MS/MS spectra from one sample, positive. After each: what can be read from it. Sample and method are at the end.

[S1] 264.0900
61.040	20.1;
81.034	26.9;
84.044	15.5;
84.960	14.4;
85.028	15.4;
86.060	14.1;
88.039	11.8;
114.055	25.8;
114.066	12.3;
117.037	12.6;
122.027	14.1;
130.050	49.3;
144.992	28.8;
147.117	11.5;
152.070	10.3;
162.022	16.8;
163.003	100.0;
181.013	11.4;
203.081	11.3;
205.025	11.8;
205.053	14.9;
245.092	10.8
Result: By mass alone: 147.117 C11H15+, 130.050 C5H8NO3+, 114.055 C5H8NO2+, 88.039 C3H6NO2+, 86.060 C4H8NO+, 85.028 C4H5O2+, 84.044 C4H6NO+, 81.034 C5H5O+. Possible markers: 84.044 (glutamate or glutamine fragment). It comes off at 0.6 min.

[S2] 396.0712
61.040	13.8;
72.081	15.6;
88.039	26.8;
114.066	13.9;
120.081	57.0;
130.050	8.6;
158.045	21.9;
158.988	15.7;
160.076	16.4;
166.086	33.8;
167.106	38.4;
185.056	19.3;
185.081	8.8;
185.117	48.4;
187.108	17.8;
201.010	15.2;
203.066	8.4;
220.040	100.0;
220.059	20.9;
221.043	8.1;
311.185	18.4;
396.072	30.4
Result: Formula candidates: C12H20N3O8P2+ 0.23. Mass differences fit C6H8O6 to 220.040. By mass alone: 130.050 C5H8NO3+, 120.081 C8H10N+, 114.066 C4H8N3O+, 88.039 C3H6NO2+, 72.081 C4H10N+. Possible markers: 120.081 (phenylalanine immonium). It comes off at 1.1 min.

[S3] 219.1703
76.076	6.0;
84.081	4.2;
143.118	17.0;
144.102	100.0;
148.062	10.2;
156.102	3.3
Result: Formula candidates: C10H23N2O3+ 0.71. Assuming C10H23N2O3+: fragments: 144.102 C7H14NO2+, 143.118 C7H15N2O+, 84.081 C5H10N+, 76.076 C3H10NO+. It comes off at 0.3 min.

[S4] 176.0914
55.055	7.7 C4H7+;
60.056	8.2;
70.065	15.2 C4H8N+;
71.049	13.2 C4H7O+;
76.039	17.0 C2H6NO2+;
84.081	44.4 C5H10N+ (loss of C2H4O4);
85.028	7.7 C4H5O2+ (loss of C3H9NO2);
86.060	8.9 C4H8NO+ (loss of C3H6O3);
88.039	14.6 C3H6NO2+ (loss of C4H8O2);
106.050	15.4 C3H8NO3+ (loss of C4H6O);
112.075	8.8 C6H10NO+ (loss of CH2O2 + H2O);
116.070	22.4 C5H10NO2+ (loss of C2H4O2);
130.065	26.5;
130.086	37.7 C6H12NO2+ (loss of CH2O2);
130.097	13.2;
130.122	30.7;
135.008	8.4;
139.075	8.6;
158.060	9.5;
158.081	12.4 C7H12NO3+ (loss of H2O);
158.117	7.0;
160.076	100.0
Result: C7H14NO4+; most likely C7H13NO4 as [M+H]+. No structure assigned. It comes off at 0.5 min.

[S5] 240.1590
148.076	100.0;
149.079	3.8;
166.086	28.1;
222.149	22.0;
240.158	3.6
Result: Best structure, with high confidence: Salbutamol, CC(C)(C)NCC(O)c1ccc(O)c(CO)c1 (C13H21NO3, [M+H]+). Much of the strong signal is not assigned to this ion. It comes off at 0.6 min.

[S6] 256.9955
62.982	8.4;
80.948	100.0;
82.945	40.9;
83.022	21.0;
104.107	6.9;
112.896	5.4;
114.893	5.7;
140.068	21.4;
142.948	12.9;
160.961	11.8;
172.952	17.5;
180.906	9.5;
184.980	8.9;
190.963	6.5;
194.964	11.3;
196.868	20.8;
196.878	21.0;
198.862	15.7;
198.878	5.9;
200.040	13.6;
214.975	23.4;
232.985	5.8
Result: Reads as inorganic or metal-containing ion. It comes off at 0.2 min.

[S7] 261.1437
58.066	4.3 C3H8N+;
59.073	4.8;
69.070	4.2 C5H9+;
76.076	100.0 C3H10NO+;
77.079	5.2;
84.044	33.0 C4H6NO+;
85.028	3.2;
86.096	95.1 C5H12N+;
98.060	23.8 C5H8NO+;
122.027	4.3;
130.050	14.7 C5H8NO3+;
132.102	52.1 C6H14NO2+;
164.037	3.0;
170.117	4.2 C9H16NO2+ (loss of C2H5NO3);
198.112	16.2 C10H16NO3+ (loss of CH5NO2);
244.118	10.3 C11H18NO5+ (loss of NH3);
261.144	7.5 C11H21N2O5+ (precursor)
Result: [M+H]+ of C11H20N2O5; a weak lead is gamma-Glutamylleucine, CC(C)CC(NC(=O)CCC(N)C(=O)O)C(=O)O or something close to it. Likely class: Carboxylic acids and derivatives. It comes off at 0.7 min.
Ranked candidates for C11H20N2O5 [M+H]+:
gamma-Glutamylleucine, CC(C)CC(NC(=O)CCC(N)C(=O)O)C(=O)O 54%
gamma-Glu-Ile, CCC(C)C(NC(=O)CCC(N)C(=O)O)C(=O)O 14%
2-[[(4S)-4-amino-4-carboxybutanoyl]amino]hexanoic acid, CCCCC(NC(=O)CCC(N)C(=O)O)C(=O)O 4%
none of these 28%

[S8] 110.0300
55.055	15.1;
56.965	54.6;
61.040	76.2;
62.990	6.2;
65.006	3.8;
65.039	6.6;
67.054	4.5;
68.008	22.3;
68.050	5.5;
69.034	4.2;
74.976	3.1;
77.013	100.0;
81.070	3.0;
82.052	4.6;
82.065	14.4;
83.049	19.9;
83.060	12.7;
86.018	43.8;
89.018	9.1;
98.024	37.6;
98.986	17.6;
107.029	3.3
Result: No annotation. It comes off at 0.6 min.

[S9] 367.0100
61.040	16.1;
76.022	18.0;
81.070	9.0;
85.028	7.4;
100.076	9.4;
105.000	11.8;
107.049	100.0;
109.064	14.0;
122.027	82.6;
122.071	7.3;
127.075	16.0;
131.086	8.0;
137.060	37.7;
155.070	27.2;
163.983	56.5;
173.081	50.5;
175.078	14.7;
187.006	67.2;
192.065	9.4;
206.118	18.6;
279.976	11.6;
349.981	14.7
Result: By mass alone: 155.070 C8H11O3+, 131.086 C10H11+, 127.075 C7H11O2+, 122.071 C6H8N3+, 109.064 C7H9O+, 107.049 C7H7O+, 100.076 C5H10NO+, 85.028 C4H5O2+, 81.070 C6H9+. It comes off at 1.2 min.

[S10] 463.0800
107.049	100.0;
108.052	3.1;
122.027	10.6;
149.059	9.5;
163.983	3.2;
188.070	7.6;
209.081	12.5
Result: Formula candidates: C20H19N2O9S+ 0.75. If right, neutral C20H18N2O9S, [M+H]+. Assuming C20H19N2O9S+: main product ions: 209.081 C11H13O4+, 188.070 C11H10NO2+, 149.059 C9H9O2+, 122.027 C3H8NO2S+, 107.049 C7H7O+. It comes off at 0.9 min.

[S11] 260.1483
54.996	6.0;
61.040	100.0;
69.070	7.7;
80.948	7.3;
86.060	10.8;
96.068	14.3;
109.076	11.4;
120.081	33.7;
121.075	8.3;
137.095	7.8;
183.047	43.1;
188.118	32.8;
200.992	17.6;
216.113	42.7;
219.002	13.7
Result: Ion formula probably C12H22NO5+. This spectrum alone may not be enough to confirm it. Much of the strong signal is not assigned to this ion. It comes off at 0.2 min.

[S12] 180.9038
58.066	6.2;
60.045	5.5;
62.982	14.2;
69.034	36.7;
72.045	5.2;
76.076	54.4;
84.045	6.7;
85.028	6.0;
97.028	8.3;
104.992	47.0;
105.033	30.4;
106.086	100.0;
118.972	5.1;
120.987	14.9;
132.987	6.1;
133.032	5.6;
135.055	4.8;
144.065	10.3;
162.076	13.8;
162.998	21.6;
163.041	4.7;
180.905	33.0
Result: No confident match or formula. It comes off at 0.3 min.

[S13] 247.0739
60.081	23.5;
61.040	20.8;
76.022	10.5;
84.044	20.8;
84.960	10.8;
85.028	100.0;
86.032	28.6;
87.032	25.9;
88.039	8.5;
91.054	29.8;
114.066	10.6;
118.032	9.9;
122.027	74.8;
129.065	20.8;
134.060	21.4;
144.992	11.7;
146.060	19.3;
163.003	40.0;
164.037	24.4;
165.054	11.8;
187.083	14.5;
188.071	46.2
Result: By mass alone: 129.065 C5H9N2O2+, 91.054 C7H7+, 88.039 C3H6NO2+, 85.028 C4H5O2+, 84.044 C4H6NO+, 60.081 C3H10N+. Possible markers: 91.054 (benzyl or tropylium), 85.028 (the acylcarnitine marker), 84.044 (glutamate or glutamine fragment). It comes off at 1.1 min.

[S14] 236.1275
55.055	5.2 C4H7+;
61.040	6.9;
84.044	9.8 C4H6NO+;
88.039	7.9 C3H6NO2+;
105.000	7.8;
105.037	6.1;
113.042	6.3;
119.073	17.0 C8H9N+•;
120.081	5.6 C8H10N+;
122.027	16.7;
130.050	34.5 C5H8NO3+;
131.052	20.1;
159.047	8.8;
162.022	8.3;
164.037	6.8;
172.112	12.3 C12H14N+ (loss of CH2O2 + H2O);
176.073	5.7;
177.058	16.2;
190.122	100.0 C12H16NO+ (loss of CH2O2);
191.126	5.1;
194.084	5.4;
236.127	14.2 C13H18NO3+ (precursor)
Result: C13H18NO3+; most likely C13H17NO3 as [M+H]+. No structure assigned. It comes off at 0.9 min.

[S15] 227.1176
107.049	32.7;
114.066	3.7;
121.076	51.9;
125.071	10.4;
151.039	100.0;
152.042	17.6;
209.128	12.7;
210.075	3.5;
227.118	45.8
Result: By mass alone: 121.076 C7H9N2+, 107.049 C7H7O+. It comes off at 1.1 min.

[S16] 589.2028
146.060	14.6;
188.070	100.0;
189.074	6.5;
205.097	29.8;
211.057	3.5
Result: No confident match or formula. It comes off at 0.9 min.

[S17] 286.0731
74.006	7.4 C2H4NS+;
100.076	20.1 C5H10NO+;
107.049	82.1 C7H7O+;
108.052	3.0;
116.016	4.7 C4H6NOS+;
120.011	5.4 C3H6NO2S+;
120.995	6.6 C3H5O3S+;
123.044	6.0 C7H7O2+;
155.118	3.3;
162.022	100.0 C5H8NO3S+;
168.102	4.7 C9H14NO2+;
169.133	11.7;
183.113	3.6
Result: C12H16NO5S+; most likely C12H15NO5S as [M+H]+. No structure assigned. It comes off at 0.6 min.

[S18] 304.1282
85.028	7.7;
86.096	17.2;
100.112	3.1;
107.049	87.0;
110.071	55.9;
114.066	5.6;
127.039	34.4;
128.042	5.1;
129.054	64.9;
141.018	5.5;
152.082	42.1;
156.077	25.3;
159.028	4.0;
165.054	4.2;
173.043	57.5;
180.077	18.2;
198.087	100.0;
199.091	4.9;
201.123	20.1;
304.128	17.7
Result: Formula candidates: C15H18N3O4+ 0.73. If right, neutral C15H17N3O4, [M+H]+. Assuming C15H18N3O4+: peaks explained: 198.087 C8H12N3O3+, 180.077 C8H10N3O2+, 165.054 C9H9O3+, 156.077 C6H10N3O2+, 152.082 C7H10N3O+, 141.018 C6H5O4+, 129.054 C6H9O3+, 127.039 C6H7O3+, 114.066 C4H8N3O+, 110.071 C5H8N3+, 107.049 C7H7O+, 86.096 C5H12N+, 85.028 C4H5O2+. It comes off at 0.5 min.

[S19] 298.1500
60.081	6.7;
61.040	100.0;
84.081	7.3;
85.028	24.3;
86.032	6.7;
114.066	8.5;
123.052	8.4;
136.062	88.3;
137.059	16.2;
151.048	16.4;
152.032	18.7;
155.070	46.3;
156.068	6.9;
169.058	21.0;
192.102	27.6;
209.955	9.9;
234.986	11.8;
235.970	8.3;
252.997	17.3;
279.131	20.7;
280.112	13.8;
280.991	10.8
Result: Formula candidates: C12H20N5O4+ 0.09. By mass alone: 136.062 C5H6N5+, 114.066 C4H8N3O+, 85.028 C4H5O2+, 84.081 C5H10N+, 60.081 C3H10N+. Possible markers: 136.062 (protonated adenine), 85.028 (the acylcarnitine marker). It comes off at 1.2 min.

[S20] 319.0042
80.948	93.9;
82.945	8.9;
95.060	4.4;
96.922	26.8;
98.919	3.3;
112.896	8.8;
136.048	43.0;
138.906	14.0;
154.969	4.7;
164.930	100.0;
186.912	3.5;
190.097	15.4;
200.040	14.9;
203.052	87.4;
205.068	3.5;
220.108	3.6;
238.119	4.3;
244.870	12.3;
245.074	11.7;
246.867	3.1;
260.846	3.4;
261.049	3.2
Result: Reads as inorganic or metal-containing ion. A better scan would help confirm this. It comes off at 0.2 min.

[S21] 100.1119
55.055	48.5 C4H7+ (loss of C2H7N);
56.050	22.5 C3H6N+ (loss of C3H8);
82.065	7.1;
83.086	100.0 C6H11+ (loss of NH3);
84.089	3.3;
100.112	27.4 C6H14N+ (precursor)
Result: [M+H]+ of C6H13N; best candidate, uncertain: Cyclohexylamine, NC1CCCCC1. It comes off at 0.5 min.
Ranked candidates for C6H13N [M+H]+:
Cyclohexylamine, NC1CCCCC1 59%
none of these 41%

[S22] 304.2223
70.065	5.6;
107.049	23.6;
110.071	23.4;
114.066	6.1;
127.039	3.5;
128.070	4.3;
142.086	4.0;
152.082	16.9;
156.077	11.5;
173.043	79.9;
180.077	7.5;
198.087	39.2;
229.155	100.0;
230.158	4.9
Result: By mass alone: 114.066 C4H8N3O+, 70.065 C4H8N+. It comes off at 0.4 min.

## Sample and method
Organism: Homo sapiens
MS platform: Q Exactive
Study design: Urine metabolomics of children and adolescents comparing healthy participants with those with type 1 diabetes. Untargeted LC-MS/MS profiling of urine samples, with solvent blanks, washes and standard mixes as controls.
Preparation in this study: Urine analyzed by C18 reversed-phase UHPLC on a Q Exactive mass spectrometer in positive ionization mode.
This injection: clinical group: type 1 diabetes; material: urine; method: C18 RP-UHPLC positive mode, Q Exactive
Title: SEED Grants - - Urine
Accession: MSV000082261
